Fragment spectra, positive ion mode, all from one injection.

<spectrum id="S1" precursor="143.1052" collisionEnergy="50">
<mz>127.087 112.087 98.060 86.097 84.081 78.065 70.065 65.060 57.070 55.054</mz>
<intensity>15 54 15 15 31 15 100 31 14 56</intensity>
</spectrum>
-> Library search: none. Formula: undetermined. Small ions: 127.087 C6H11N2O+, 112.087 C5H10N3+, 98.060 C5H8NO+, 86.097 C5H12N+, 84.081 C5H10N+, 70.065 C4H8N+, 57.070 C4H9+, 55.054 C4H7+. Often a marker: 86.097 (leucine or isoleucine immonium), 84.081 (lysine or pipecolate immonium), 70.065 (proline immonium); isomers are possible. Elutes at 13.5 min.

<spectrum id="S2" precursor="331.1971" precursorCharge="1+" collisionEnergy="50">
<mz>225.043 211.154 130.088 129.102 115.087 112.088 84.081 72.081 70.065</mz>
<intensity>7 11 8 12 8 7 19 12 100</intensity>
<annotation>"" "" "" "C6H13N2O+" "C5H11N2O+" "C5H10N3+" "C5H10N+" "C4H10N+" "C4H8N+"</annotation>
</spectrum>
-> Likely formula C14H26N4O5 ([M+H]+, ion C14H27N4O5+). This spectrum alone may not be enough to confirm it. (p = 0.70) The spectrum may be mixed. Elutes at 13.6 min.

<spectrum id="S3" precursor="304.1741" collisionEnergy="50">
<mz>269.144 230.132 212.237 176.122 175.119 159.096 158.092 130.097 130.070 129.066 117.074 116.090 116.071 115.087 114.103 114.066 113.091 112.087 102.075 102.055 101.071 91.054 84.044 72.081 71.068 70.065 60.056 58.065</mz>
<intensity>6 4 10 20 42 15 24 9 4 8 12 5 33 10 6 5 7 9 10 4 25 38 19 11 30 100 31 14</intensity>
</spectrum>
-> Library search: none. Formula: undetermined. Small ions: 158.092 C6H12N3O2+, 130.097 C5H12N3O+, 129.066 C5H9N2O2+, 116.071 C5H10NO2+, 115.087 C5H11N2O+, 114.103 C5H12N3+, 114.066 C4H8N3O+, 112.087 C5H10N3+, 101.071 C4H9N2O+, 91.054 C7H7+, 84.044 C4H6NO+, 72.081 C4H10N+, 70.065 C4H8N+, 58.065 C3H8N+. Often a marker: 91.054 (benzyl or tropylium), 84.044 (glutamate or glutamine fragment), 70.065 (proline immonium); isomers are possible. The spectrum may be mixed. Elutes at 13.5 min.

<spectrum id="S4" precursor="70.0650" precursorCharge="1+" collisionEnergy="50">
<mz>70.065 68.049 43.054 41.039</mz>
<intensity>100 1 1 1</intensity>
<annotation>"C4H8N+ (precursor)" "" "C3H7+ loss of HCN" "C3H5+ loss of CH3N"</annotation>
</spectrum>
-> The ion is C4H8N+. Possibly formed in the source. (p = 0.99). Elutes at 13.5 min.

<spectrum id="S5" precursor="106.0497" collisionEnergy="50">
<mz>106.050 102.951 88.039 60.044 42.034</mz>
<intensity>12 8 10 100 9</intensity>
<annotation>"C3H8NO3+ (precursor)" "" "C3H6NO2+ loss of H2O" "C2H6NO+ loss of CH2O2" "C2H4N+ loss of CH2O2 + H2O"</annotation>
</spectrum>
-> Likely SERINE, NC(CO)C(=O)O (C3H7NO3, [M+H]+). (p = 0.72). Elutes at 13.6 min.
Candidates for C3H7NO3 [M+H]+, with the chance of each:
  SERINE, NC(CO)C(=O)O: 72%
  other: 28%

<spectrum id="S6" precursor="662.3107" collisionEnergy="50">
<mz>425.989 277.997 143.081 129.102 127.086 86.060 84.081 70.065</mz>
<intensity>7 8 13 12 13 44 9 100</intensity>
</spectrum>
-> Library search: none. Formula: undetermined. Small ions: 143.081 C6H11N2O2+, 129.102 C6H13N2O+, 86.060 C4H8NO+, 70.065 C4H8N+. Often a marker: 70.065 (proline immonium); isomers are possible. Elutes at 13.5 min.

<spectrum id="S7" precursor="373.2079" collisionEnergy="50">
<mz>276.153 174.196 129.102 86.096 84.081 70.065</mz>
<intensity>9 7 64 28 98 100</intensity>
<annotation>"" "C9H24N3+" "C6H13N2O+" "C5H12N+" "C5H10N+" "C4H8N+"</annotation>
</spectrum>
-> Tentative composition C16H29N4O6+. (p = 0.85). Elutes at 13.6 min.

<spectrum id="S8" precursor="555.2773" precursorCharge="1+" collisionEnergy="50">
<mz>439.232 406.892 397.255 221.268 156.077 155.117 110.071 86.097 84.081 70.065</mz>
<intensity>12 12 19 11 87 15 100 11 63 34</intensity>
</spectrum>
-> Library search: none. Formula: undetermined. Small ions: 156.077 C6H10N3O2+, 110.071 C5H8N3+, 86.097 C5H12N+, 84.081 C5H10N+, 70.065 C4H8N+. Often a marker: 110.071 (histidine immonium), 84.081 (lysine or pipecolate immonium), 70.065 (proline immonium); isomers are possible. Elutes at 13.6 min.

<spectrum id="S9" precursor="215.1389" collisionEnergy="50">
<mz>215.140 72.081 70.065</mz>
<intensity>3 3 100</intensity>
<annotation>"C10H19N2O3+ (precursor)" "" "C4H8N+"</annotation>
</spectrum>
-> [M+H]+ of C10H18N2O3; probably H-Pro-Val-OH, CC(C)C(NC(=O)C1CCCN1)C(=O)O or a near isomer. (p = 0.78). Elutes at 13.6 min.
Candidates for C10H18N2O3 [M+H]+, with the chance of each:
  H-Pro-Val-OH, CC(C)C(NC(=O)C1CCCN1)C(=O)O: 78%
  other: 22%

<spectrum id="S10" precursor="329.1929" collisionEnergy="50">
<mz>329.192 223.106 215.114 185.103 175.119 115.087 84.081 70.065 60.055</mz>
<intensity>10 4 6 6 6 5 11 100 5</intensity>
<annotation>"C13H25N6O4+ (precursor)" "" "C8H15N4O3+" "C7H13N4O2+" "C6H15N4O2+" "C5H11N2O+" "C5H10N+" "C4H8N+" ""</annotation>
</spectrum>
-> Tentatively Pro-Arg-Gly, NC(N)=NCCCC(NC(=O)C1CCCN1)C(=O)NCC(=O)O or a related isomer (C13H24N6O4, [M+H]+). Likely class: Polypeptides. (p = 0.68). Elutes at 13.6 min.
Candidates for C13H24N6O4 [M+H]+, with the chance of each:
  Pro-Arg-Gly, NC(N)=NCCCC(NC(=O)C1CCCN1)C(=O)NCC(=O)O: 68%
  other: 32%

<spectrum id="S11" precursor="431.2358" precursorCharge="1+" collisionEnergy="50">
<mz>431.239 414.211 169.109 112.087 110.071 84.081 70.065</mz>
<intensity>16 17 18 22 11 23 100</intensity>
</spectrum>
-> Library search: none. Ranked ion formulas (unconfirmed): C16H31N8O6+ (score 0.21, explains 87%). Small ions: 112.087 C5H10N3+, 110.071 C5H8N3+, 84.081 C5H10N+, 70.065 C4H8N+. Often a marker: 84.081 (lysine or pipecolate immonium), 70.065 (proline immonium); isomers are possible. Elutes at 13.5 min.

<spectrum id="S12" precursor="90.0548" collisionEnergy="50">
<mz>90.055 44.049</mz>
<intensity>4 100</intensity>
<annotation>"C3H8NO2+ (precursor)" "C2H6N+ loss of CH2O2"</annotation>
</spectrum>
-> Likely formula C3H7NO2 ([M+H]+, ion C3H8NO2+). (p = 0.76). Elutes at 13.5 min.
Candidates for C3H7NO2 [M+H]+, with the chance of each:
  Alanine, CC(N)C(=O)O: 34%
  other: 66%

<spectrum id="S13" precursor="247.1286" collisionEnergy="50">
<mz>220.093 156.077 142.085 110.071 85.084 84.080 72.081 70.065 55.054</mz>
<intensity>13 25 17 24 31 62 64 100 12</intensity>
<annotation>"" "" "C7H12NO2+" "" "" "C5H10N+" "C4H10N+" "C4H8N+" "C4H7+"</annotation>
</spectrum>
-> Likely formula C10H18N2O5 ([M+H]+, ion C10H19N2O5+). (p = 0.73). Elutes at 13.5 min.

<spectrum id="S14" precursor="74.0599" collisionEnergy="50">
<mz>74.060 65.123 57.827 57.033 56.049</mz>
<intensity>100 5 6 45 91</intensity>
<annotation>"C3H8NO+ (precursor)" "" "" "C3H5O+ loss of NH3" "C3H6N+ loss of H2O"</annotation>
</spectrum>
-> Likely formula C3H7NO ([M+H]+, ion C3H8NO+). (p = 0.89). Elutes at 13.6 min.
Candidates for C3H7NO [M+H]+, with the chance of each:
  Aminoacetone, CC(=O)CN: 39%
  Propanamide, CCC(N)=O: 9%
  2-aminoprop-2-en-1-ol, C=C(N)CO: 3%
  other: 49%

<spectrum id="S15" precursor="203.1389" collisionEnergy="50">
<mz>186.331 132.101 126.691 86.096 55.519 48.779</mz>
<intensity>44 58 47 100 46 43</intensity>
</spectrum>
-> Likely formula C9H18N2O3 ([M+H]+, ion C9H19N2O3+). Some main peaks are unassigned, so the spectrum may be mixed. Elutes at 13.6 min.

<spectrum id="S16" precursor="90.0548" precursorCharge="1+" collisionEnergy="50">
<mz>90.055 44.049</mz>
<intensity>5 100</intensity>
<annotation>"C3H8NO2+ (precursor)" "C2H6N+ loss of CH2O2"</annotation>
</spectrum>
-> [M+H]+ of C3H7NO2; best candidate, uncertain: Alanine, CC(N)C(=O)O. (p = 0.51). Elutes at 13.6 min.
Candidates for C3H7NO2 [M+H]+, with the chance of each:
  Alanine, CC(N)C(=O)O: 51%
  Sarcosine, CNCC(=O)O: 13%
  other: 36%

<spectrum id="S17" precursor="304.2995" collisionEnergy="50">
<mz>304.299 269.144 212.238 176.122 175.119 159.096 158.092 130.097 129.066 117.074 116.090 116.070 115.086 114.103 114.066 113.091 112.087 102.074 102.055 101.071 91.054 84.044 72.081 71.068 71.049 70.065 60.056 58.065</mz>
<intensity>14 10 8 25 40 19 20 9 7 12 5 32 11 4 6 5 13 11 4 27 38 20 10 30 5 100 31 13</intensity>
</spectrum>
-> [M]+ of C21H38N; probably Benzododecinium, CCCCCCCCCCCC[N+](C)(C)Cc1ccccc1 or a near isomer. Some main peaks are unassigned, so the spectrum may be mixed. The spectrum may be mixed. Elutes at 13.5 min.

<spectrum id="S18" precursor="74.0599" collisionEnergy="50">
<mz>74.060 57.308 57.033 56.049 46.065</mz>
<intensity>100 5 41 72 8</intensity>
<annotation>"C3H8NO+ (precursor)" "" "C3H5O+ loss of NH3" "C3H6N+ loss of H2O" "C2H8N+ loss of CO"</annotation>
</spectrum>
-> The ion is C3H8NO+. Possibly formed in the source. (p = 1.00). Elutes at 13.5 min.

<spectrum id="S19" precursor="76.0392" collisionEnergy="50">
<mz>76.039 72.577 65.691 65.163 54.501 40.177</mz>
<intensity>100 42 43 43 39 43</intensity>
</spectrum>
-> Tentative composition C2H6NO2+. This scan alone may not settle the call. Some main peaks are unassigned, so the spectrum may be mixed. Elutes at 13.5 min.

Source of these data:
Instrument: Thermo Orbitrap Exploris 240
Run type: pooled QC
Run details: material: Bacterial cells
Title: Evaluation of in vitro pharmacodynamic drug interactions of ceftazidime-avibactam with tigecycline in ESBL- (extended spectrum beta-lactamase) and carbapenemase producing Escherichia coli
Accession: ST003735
